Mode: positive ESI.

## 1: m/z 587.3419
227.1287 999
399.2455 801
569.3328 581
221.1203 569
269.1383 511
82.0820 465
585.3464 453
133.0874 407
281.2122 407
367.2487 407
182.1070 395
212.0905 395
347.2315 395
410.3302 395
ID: Ion formula probably C30H51O11+. This scan alone may not settle the call. RT 336 s.

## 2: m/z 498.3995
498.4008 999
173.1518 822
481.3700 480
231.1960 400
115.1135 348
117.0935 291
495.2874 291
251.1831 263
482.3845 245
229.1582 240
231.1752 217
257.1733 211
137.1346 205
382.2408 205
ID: Composition C25H56NO8+; not identified further. This scan alone may not settle the call. RT 361 s.

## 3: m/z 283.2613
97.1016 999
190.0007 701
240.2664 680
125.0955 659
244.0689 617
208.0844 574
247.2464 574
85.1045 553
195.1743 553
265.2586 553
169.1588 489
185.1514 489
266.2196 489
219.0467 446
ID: Ion formula probably C18H35O2+. This scan alone may not settle the call. Much of the strong signal is not assigned to this ion. RT 387 s.

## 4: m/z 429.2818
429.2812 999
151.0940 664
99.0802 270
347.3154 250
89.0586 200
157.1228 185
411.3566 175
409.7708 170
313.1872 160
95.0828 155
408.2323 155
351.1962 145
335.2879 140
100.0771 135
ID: Ion formula probably C20H43O7S+. The selected precursor is its M+2 isotope peak. RT 420 s.

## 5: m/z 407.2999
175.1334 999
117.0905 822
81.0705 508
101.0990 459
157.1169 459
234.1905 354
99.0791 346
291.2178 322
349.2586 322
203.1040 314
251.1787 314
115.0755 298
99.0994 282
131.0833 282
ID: Composition C21H43O7+; not identified further. This scan alone may not settle the call. Much of the strong signal is not assigned to this ion. RT 423 s.

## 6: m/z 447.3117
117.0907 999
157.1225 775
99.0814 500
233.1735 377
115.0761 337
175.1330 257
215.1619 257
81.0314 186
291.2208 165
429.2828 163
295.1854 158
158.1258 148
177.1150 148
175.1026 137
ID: No confident match or formula. RT 435 s.

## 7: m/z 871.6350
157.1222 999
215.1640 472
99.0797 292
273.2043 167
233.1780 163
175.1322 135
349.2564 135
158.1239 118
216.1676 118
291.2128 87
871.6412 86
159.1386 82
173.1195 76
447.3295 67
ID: Ion formula probably C45H91O15+. RT 437 s.
Assigned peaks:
- 871.6412 = C45H91O15+ precursor
- 291.2128 = C22H27+
- 273.2043 = C15H29O4+
- 215.1640 = C12H23O3+
- 175.1322 = C9H19O3+
- 159.1386 = C9H19O2+
- 157.1222 = C9H17O2+
- 99.0797 = C6H11O+
Possible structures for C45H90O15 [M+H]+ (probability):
- C=CCOCC(C)OCC(C)OCC(C)OCC(C)OCC(C)OCC(C)OCC(C)OCC(C)OCC(C)OCC(C)OCC(C)OCC(C)OCC(C)OCC(C)O (in silico) 6%
- C=CCOC(C)COC(C)COC(C)COC(C)COC(C)COC(C)COC(C)COC(C)COC(C)COC(C)COC(C)COC(C)COC(C)COC(C)CO (in silico) 4%
- other 90%

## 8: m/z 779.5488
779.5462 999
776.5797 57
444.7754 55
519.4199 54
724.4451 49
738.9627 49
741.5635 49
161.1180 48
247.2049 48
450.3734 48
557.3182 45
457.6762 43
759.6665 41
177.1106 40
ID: Ion formula probably C39H80NaO13+. This ion alone may not settle the call. RT 452 s.

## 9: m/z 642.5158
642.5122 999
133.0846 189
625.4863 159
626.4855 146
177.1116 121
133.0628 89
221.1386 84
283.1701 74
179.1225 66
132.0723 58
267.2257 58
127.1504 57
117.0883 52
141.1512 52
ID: Ion formula probably C33H72NO10+. RT 456 s.

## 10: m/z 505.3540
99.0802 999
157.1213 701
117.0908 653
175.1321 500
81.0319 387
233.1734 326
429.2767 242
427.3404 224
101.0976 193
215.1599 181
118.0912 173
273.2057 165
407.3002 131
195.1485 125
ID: No annotation. RT 462 s.

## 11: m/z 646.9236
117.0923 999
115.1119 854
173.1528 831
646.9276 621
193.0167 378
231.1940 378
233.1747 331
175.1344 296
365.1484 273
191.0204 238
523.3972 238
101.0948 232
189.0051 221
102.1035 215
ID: Small ions: 102.1035 C4H12N3+. RT 533 s.

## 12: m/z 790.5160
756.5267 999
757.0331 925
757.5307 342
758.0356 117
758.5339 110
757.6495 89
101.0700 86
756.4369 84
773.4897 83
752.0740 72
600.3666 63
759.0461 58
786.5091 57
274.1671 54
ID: Losses from the precursor: H2S to 756.5267. Small ions: 101.0700 C4H9N2O+. RT 570 s.

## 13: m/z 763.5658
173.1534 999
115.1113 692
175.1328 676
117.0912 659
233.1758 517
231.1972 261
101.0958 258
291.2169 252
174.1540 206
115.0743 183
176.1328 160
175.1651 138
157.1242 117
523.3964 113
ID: Small ions: 157.1242 C9H17O2+. RT 584 s.

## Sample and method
Source given for the study: Homo sapiens
Acquired on: maXis
Sample: time: Week 8; method: reverse phase C18, positive ESI, Maxis Impact II; material: shirt swab
Dataset: Lululemon clothes study
Tags: clothes, beauty
